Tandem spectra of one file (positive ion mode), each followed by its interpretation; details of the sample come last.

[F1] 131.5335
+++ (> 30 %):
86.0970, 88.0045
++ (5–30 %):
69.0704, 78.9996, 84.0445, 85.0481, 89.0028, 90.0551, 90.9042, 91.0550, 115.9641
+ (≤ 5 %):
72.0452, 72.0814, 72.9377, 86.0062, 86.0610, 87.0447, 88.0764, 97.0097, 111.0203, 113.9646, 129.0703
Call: No confident formula. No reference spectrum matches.

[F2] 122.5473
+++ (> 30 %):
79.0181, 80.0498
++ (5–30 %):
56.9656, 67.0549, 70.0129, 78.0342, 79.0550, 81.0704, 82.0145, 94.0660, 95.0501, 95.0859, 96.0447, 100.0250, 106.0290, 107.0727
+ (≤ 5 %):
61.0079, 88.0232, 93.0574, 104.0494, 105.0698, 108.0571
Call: No confident formula. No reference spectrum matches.

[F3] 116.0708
+++ (> 30 %):
70.0657 [C4H8N+ pyrrolinium (proline/pyrrolidine immonium)], 74.9380, 116.0713 [C5H10NO2+ (precursor)]
++ (5–30 %):
72.0453 [C3H6NO+ loss of C2H4O], 74.0968, 92.9488, 100.0755
+ (≤ 5 %):
55.0548, 56.9656, 59.0496, 67.9352, 69.0704, 71.0500, 71.0693, 74.0605, 75.0263, 88.0764, 93.0373, 97.0651, 98.0602, 98.0967, 98.9840
Call: [M+H]+ of C5H9NO2, probably Proline, O=C(O)C1CCCN1. Likely class: Carboxylic acids and derivatives. Estimated probability 0.78.
Candidates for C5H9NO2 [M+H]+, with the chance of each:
Proline, O=C(O)C1CCCN1, p=0.78
2-(prop-1-enylamino)acetic acid, CC=CNCC(=O)O, p=0.03
none of these, p=0.19

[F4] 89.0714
+++ (> 30 %):
72.0452 [C3H6NO+ loss of NH3]
++ (5–30 %):
72.0815, 89.0715 [C3H9N2O+ (precursor)]
+ (≤ 5 %):
70.0657, 73.0482, 77.9995, 87.0046
Call: C3H9N2O+; most likely C3H8N2O as [M+H]+. No structure assigned. Estimated probability 0.85.
Candidates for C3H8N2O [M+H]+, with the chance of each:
1,1-Dimethylurea, CN(C)C(N)=O, p=0.07
alaninamide, CC(N)C(N)=O, p=0.04
beta-alaninamide, NCCC(N)=O, p=0.03
none of these, p=0.86

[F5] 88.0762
+++ (> 30 %):
72.0452 [C3H6NO+ loss of CH4], 88.0763 [C4H10NO+ (precursor)]
++ (5–30 %):
70.0657 [C4H8N+ loss of H2O]
+ (≤ 5 %):
53.0390, 55.0547, 60.0450, 60.0815, 71.0133, 71.0493
Call: C4H10NO+; most likely C4H9NO as [M+H]+. No structure assigned. Estimated probability 0.76.
Candidates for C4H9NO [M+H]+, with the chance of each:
Dimethylacetamide, CC(=O)N(C)C, p=0.34
Butyramide, CCCC(N)=O, p=0.14
Isobutyramide, CC(C)C(N)=O, p=0.11
3-aminobut-3-en-1-ol, C=C(N)CCO, p=0.04
3-iminobutan-1-ol, CC(=N)CCO, p=0.04
none of these, p=0.33

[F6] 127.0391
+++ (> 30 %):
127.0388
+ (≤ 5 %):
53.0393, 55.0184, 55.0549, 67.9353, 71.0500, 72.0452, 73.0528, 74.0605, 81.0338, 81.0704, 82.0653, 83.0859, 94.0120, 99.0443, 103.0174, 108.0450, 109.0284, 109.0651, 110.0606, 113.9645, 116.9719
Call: Composition C6H7O3+; not identified further.

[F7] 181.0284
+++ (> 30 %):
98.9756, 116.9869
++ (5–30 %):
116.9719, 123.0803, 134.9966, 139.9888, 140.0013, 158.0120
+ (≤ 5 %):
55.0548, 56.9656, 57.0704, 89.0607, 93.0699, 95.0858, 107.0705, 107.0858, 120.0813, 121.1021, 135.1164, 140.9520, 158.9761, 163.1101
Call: Reads as inorganic or metal-containing ion. Estimated probability 0.80.

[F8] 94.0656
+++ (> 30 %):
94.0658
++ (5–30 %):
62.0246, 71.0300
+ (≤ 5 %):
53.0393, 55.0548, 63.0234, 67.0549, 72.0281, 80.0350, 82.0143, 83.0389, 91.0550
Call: Precursor loses HCN to 67.0549. Fragments with one fitting formula: 67.0549 C5H7+. No confident formula. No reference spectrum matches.

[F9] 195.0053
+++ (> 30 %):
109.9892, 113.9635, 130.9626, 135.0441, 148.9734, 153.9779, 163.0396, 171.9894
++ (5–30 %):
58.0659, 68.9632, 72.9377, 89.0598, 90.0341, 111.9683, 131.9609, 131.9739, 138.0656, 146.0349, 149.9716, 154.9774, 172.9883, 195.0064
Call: Reads as inorganic or metal-containing ion. Estimated probability 0.80.

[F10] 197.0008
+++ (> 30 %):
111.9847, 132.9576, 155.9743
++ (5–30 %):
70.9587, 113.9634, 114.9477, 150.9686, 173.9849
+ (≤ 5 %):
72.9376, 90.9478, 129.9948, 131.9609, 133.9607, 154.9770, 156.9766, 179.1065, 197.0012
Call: Reads as inorganic or metal-containing ion. Estimated probability 0.80.

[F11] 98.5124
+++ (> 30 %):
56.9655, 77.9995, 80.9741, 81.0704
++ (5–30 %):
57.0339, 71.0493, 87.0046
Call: No confident formula. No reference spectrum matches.

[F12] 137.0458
+++ (> 30 %):
137.0454 [C5H5N4O+ (precursor)]
+ (≤ 5 %):
81.0705, 94.0404 [C4H4N3+ loss of HNCO], 95.0856, 109.0653, 110.0349 [C4H4N3O+ loss of HCN], 119.0360 [C5H3N4+ loss of H2O]
Call: Tentatively Hypoxanthine, Oc1ncnc2nc[nH]c12 (C5H4N4O, [M+H]+). Likely class: Imidazopyrimidines. Estimated probability 0.68.
Candidates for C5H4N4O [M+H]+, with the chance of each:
Hypoxanthine, Oc1ncnc2nc[nH]c12, p=0.68
Allopurinol, Oc1ncnc2n[nH]cc12, p=0.07
none of these, p=0.25

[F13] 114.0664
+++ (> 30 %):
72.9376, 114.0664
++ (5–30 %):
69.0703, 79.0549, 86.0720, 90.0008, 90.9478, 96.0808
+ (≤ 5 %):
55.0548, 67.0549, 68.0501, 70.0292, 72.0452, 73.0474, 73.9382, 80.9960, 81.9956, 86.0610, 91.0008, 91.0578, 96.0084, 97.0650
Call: Tentative composition C4H8N3O+.

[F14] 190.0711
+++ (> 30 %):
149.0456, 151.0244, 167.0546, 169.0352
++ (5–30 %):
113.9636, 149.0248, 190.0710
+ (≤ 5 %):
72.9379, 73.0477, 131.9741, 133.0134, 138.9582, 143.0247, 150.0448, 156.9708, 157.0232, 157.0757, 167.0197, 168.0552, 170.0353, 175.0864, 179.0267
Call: Reads as siloxane background ion. Estimated probability 0.95.

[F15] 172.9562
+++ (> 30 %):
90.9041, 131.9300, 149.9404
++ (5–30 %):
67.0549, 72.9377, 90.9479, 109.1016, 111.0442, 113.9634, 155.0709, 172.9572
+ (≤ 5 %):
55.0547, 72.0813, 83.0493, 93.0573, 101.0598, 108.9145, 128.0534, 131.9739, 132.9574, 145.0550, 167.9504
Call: Reads as inorganic or metal-containing ion. Estimated probability 0.80.

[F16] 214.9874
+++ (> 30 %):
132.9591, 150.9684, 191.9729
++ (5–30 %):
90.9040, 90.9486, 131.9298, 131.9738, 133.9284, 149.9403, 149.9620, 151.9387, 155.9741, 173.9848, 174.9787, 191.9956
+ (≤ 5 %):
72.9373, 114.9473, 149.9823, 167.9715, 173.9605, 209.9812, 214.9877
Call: Reads as inorganic or metal-containing ion. Estimated probability 0.80.

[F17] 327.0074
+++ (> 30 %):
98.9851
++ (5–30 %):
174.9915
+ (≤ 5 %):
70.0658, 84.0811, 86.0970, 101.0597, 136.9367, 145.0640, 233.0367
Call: Composition C9H19Cl3O4P+; not identified further.

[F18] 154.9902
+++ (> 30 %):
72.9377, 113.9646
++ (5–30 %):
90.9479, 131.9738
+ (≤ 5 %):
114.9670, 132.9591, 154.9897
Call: Reads as inorganic or metal-containing ion. Estimated probability 0.80.

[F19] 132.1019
+++ (> 30 %):
86.0969 [C5H12N+ loss of CH2O2], 88.0044
++ (5–30 %):
69.0703 [C5H9+ loss of CH5NO2], 78.9996, 89.0027, 90.0559 [C3H8NO2+ loss of C3H6], 91.0550, 105.0709, 115.9635, 132.1021 [C6H14NO2+ (precursor)]
+ (≤ 5 %):
72.0452, 72.0814, 79.9975, 86.0610, 87.0447, 87.1005, 90.9040, 97.0094, 111.0203, 113.9646, 117.9601, 123.0804
Call: [M+H]+ of C6H13NO2; a weak lead is Leucine, CC(C)CC(N)C(=O)O or something close to it. Likely class: Carboxylic acids and derivatives. Estimated probability 0.68.
Candidates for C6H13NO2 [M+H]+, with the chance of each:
Leucine, CC(C)CC(N)C(=O)O, p=0.68
Isoleucine, CCC(C)C(N)C(=O)O, p=0.05
none of these, p=0.27

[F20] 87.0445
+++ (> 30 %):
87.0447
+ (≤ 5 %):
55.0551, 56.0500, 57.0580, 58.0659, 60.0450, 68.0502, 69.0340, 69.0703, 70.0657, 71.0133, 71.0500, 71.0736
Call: Precursor loses H2O to 69.0340. Fragments with one fitting formula: 71.0133 C3H3O2+, 69.0340 C4H5O+. No confident formula. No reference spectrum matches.

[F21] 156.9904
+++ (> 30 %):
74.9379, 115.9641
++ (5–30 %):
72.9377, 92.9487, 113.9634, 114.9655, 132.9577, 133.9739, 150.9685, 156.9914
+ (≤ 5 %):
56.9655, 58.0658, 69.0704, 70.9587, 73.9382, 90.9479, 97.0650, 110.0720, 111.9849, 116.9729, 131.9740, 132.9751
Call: Reads as inorganic or metal-containing ion. Estimated probability 0.80.

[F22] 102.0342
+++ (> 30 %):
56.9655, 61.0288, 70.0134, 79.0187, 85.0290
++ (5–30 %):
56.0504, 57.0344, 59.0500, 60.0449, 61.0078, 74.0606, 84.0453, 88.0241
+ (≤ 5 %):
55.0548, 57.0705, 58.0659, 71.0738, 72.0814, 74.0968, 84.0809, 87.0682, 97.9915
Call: No confident formula. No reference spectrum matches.

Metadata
Study organism: Rattus norvegicus
Instrument: Thermo Q Exactive HF-X Orbitrap
Sample metadata: method: positive ion mode, reversed phase HSS T3; material: Rat H9C2 cell line; chromatography: Reversed phase; ACQUITY UPLC HSS T3 (100 x 2.1mm,1.8um)
Title: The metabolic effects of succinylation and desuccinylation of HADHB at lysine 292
